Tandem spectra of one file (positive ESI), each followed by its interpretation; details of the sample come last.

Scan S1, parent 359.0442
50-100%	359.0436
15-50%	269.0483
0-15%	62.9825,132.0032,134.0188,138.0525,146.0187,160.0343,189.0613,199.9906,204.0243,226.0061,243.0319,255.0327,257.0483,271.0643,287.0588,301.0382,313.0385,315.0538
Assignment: Tentative formulas, best first: C15H11N4O5S+ 0.20. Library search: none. Eluted at 0.3 min.

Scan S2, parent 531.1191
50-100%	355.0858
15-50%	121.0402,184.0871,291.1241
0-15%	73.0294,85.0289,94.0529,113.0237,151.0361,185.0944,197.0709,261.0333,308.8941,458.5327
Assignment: Mass differences fit C6H8O6 to 355.0858. By mass alone: 113.0237 C5H5O3+, 85.0289 C4H5O2+. No formula scored well. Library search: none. Eluted at 3.2 min.

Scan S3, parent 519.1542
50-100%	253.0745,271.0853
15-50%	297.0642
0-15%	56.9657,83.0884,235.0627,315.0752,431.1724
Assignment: Tentative formulas, best first: C22H31O12S+ 0.08. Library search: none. Eluted at 3.9 min.

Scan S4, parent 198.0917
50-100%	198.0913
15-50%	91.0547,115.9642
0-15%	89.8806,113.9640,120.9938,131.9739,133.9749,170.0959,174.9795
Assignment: Best ion formula, uncertain: C13H12NO+. Eluted at 4.3 min.

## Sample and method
Species: Homo sapiens
MS platform: Q Exactive
Method: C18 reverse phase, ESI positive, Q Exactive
Extract: methanol-water (1:1)
Material: blood plasma
Treatment: anti-inflammatory diet
Time: visit T2
Clinical group: rheumatoid arthritis
Title: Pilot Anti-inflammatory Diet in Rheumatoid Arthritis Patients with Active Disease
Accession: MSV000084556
